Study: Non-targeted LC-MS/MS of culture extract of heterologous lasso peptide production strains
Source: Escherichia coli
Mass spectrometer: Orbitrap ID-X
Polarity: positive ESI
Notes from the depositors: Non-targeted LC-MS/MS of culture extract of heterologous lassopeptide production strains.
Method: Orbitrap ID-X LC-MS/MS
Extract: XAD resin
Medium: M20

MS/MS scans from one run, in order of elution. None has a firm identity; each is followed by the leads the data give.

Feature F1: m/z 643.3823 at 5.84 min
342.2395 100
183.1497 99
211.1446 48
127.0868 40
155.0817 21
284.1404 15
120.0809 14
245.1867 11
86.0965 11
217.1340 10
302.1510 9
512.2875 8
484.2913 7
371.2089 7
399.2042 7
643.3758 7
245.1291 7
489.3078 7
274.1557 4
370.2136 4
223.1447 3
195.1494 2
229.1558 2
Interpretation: Tentatively CCC(C)C(NC(=O)C1CCCN1C(=O)C(Cc1ccccc1)NC(=O)C1CCCN1C(=O)CN)C(=O)NC(CC(C)C)C(=O)O or a related isomer (C33H50N6O7, [M+H]+). Likely class: Polypeptides.
Possible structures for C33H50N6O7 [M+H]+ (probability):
0.18 CCC(C)C(NC(=O)C1CCCN1C(=O)C(Cc1ccccc1)NC(=O)C1CCCN1C(=O)CN)C(=O)NC(CC(C)C)C(=O)O
0.10 CCC(C)C(NC(=O)C(NC(=O)C1CCCN1C(=O)C(Cc1ccccc1)NC(=O)C1CCCN1C(=O)CN)C(C)CC)C(=O)O
0.03 CC(C)CC(NC(=O)C(CC(C)C)NC(=O)C1CCCN1C(=O)C(Cc1ccccc1)NC(=O)C1CCCN1C(=O)CN)C(=O)O (in silico)
0.69 other
Peaks:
86.0965 C5H12N+
120.0809 C8H10N+
127.0868 C6H11N2O+
155.0817 C7H11N2O2+
183.1497 C10H19N2O+
211.1446 C11H19N2O2+
217.1340 C13H17N2O+
245.1291 C14H17N2O2+
245.1867 C12H25N2O3+
284.1404 C16H18N3O2+
302.1510 C16H20N3O3+
342.2395 C17H32N3O4+
371.2089 C20H27N4O3+
484.2913 C26H38N5O4+
489.3078 C26H41N4O5+
512.2875 C27H38N5O5+
643.3758 precursor

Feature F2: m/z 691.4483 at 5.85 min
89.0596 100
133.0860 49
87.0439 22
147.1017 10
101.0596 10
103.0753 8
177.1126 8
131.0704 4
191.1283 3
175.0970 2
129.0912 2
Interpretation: Tentative composition C32H67O15+.
Peaks:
87.0439 C4H7O2+
89.0596 C4H9O2+
101.0596 C5H9O2+
103.0753 C5H11O2+
147.1017 C7H15O3+
177.1126 C8H17O4+

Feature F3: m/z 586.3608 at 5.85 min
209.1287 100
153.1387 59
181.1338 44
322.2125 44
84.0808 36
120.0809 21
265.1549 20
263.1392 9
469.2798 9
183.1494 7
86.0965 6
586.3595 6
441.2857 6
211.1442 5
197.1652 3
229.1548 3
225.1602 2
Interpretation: Likely formula C31H47N5O6 ([M+H]+, ion C31H48N5O6+).
Peaks:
84.0808 C5H10N+
86.0965 C5H12N+
120.0809 C8H10N+
153.1387 C9H17N2+
181.1338 C10H17N2O+
183.1494 C10H19N2O+
209.1287 C11H17N2O2+
211.1442 C11H19N2O2+
263.1392 C14H19N2O3+
265.1549 C14H21N2O3+
322.2125 C17H28N3O3+
441.2857 C25H37N4O3+
469.2798 C26H37N4O4+
586.3595 precursor

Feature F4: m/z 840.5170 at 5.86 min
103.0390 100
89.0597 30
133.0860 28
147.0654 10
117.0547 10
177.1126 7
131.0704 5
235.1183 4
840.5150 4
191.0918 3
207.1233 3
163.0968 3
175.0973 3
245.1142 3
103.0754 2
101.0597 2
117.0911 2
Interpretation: Small ions: 147.0654 C6H11O4+, 117.0547 C5H9O3+, 103.0390 C4H7O3+, 89.0597 C4H9O2+. Often a marker: 89.0597 (polyethylene glycol unit); isomers are possible. No formula scored well. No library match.

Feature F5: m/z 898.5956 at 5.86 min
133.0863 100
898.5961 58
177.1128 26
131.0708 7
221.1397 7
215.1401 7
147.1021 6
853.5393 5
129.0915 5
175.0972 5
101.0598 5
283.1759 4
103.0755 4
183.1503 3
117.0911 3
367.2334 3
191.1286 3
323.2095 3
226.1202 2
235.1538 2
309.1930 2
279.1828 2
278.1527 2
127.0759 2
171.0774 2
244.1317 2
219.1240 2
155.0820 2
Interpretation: Small ions: 147.1021 C7H15O3+, 131.0708 C6H11O3+. No formula scored well. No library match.

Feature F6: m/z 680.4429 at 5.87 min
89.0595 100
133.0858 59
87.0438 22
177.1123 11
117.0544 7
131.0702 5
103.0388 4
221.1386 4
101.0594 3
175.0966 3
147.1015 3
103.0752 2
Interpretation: Tentatively OCCOCCOCCOCCOCCOCCOCCCCOCCOCCOCCOCCOCCOCCOCCO or a related isomer (C30H62O15, [M+NH4]+). Likely class: Organooxygen compounds.
Possible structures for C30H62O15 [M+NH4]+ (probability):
0.30 CCOCCOCCOCCOCCOCCOCCOCCOCCOCCOCCOCCOCCOCCOCCO
0.17 OCCOCCOCCOCCOCCOCCOCCCCOCCOCCOCCOCCOCCOCCOCCO
0.53 other
Peaks:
87.0438 C4H7O2+
89.0595 C4H9O2+
117.0544 C5H9O3+
131.0702 C6H11O3+
177.1123 C8H17O4+

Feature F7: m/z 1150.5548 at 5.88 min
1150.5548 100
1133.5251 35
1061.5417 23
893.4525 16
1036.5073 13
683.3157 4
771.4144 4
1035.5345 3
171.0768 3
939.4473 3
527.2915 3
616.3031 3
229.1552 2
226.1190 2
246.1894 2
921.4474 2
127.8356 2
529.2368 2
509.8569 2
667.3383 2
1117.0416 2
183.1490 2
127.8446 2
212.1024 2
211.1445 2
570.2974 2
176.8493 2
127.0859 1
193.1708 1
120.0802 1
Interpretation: Precursor loses NH3 to 1133.5251. Small ions: 171.0768 C7H11N2O3+. No formula scored well. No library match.

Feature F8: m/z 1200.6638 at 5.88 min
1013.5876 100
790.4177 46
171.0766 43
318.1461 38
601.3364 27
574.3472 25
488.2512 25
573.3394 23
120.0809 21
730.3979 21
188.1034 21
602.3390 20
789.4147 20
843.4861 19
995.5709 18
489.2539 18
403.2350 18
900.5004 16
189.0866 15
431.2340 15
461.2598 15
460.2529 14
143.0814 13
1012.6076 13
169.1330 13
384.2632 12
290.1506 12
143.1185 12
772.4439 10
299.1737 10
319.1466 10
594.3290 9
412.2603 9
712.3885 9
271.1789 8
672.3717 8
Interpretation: Small ions: 171.0766 C7H11N2O3+, 143.1185 C7H15N2O+, 143.0814 C6H11N2O2+, 120.0809 C8H10N+. Often a marker: 120.0809 (phenylalanine immonium); isomers are possible. No formula scored well. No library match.

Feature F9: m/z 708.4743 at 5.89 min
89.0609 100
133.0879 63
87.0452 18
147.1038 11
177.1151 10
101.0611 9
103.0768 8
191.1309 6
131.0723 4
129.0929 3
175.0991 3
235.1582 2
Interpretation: Tentative composition C32H70NO15+. Another ion of the same compound would help confirm this.

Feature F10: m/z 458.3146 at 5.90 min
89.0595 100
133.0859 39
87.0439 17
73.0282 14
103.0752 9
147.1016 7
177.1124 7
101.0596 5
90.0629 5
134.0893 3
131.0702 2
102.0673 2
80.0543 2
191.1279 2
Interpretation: Small ions: 147.1016 C7H15O3+, 103.0752 C5H11O2+, 101.0596 C5H9O2+, 89.0595 C4H9O2+, 87.0439 C4H7O2+, 73.0282 C3H5O2+. Often a marker: 89.0595 (polyethylene glycol unit); isomers are possible. No formula scored well. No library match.

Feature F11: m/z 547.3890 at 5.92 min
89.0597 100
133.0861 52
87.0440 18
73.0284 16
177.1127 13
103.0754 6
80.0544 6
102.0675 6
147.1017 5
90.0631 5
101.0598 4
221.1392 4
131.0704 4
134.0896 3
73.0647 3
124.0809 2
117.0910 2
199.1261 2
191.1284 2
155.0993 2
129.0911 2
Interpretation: Likely formula C25H52O11 ([M+NH4]+, ion C25H56NO11+). The selected precursor is its M+1 isotope peak.

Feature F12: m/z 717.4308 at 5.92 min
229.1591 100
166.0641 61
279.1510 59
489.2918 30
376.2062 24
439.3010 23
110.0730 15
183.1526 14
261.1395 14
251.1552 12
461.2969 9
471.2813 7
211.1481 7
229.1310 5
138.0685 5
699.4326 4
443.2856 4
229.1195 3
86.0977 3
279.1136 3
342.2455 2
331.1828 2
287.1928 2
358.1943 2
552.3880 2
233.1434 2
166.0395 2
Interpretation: Likely formula C35H56N8O8 ([M+H]+, ion C35H57N8O8+).
Peaks:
211.1481 C16H19+
229.1591 C16H21O+
251.1552 C17H19N2+
261.1395 C18H17N2+
376.2062 C28H26N+
443.2856 C21H39N4O6+

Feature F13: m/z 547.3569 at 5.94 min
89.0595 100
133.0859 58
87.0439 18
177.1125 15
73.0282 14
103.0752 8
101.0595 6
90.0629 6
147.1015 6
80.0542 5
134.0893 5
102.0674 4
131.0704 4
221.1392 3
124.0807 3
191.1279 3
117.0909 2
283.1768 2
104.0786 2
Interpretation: Small ions: 147.1015 C7H15O3+, 103.0752 C5H11O2+, 101.0595 C5H9O2+, 89.0595 C4H9O2+, 87.0439 C4H7O2+, 73.0282 C3H5O2+. Often a marker: 89.0595 (polyethylene glycol unit); isomers are possible. No formula scored well. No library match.

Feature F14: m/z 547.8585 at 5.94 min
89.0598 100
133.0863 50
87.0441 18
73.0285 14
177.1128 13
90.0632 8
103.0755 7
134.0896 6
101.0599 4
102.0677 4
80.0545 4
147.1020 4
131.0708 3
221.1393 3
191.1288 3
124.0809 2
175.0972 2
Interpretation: Small ions: 103.0755 C5H11O2+, 89.0598 C4H9O2+, 87.0441 C4H7O2+, 73.0285 C3H5O2+. Often a marker: 89.0598 (polyethylene glycol unit); isomers are possible. No formula scored well. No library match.

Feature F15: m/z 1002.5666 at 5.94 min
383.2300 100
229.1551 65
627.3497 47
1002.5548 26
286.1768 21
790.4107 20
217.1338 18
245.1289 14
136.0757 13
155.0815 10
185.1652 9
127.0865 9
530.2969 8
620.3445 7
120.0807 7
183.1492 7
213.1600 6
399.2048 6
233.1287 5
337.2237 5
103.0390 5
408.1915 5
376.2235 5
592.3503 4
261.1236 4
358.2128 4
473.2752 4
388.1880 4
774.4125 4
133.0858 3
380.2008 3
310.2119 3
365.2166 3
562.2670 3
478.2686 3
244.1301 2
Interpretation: Tentative composition C52H76N9O11+.
Peaks:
103.0390 C4H7O3+
120.0807 C8H10N+
127.0865 C6H11N2O+
136.0757 C8H10NO+
155.0815 C7H11N2O2+
183.1492 C10H19N2O+
185.1652 C10H21N2O+
213.1600 C11H21N2O2+
217.1338 C13H17N2O+
229.1551 C11H21N2O3+
233.1287 C13H17N2O2+
245.1289 C14H17N2O2+
261.1236 C14H17N2O3+
337.2237 C17H29N4O3+
358.2128 C20H28N3O3+
399.2048 C22H23N8+
408.1915 C23H26N3O4+
790.4107 C36H56N9O11+
1002.5548 precursor

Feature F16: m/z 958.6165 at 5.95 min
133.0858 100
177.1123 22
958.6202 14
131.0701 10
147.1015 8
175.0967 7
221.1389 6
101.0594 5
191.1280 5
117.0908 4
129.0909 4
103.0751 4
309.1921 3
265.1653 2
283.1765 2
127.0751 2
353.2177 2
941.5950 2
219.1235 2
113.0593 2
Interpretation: Small ions: 147.1015 C7H15O3+, 131.0701 C6H11O3+, 101.0594 C5H9O2+. No formula scored well. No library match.
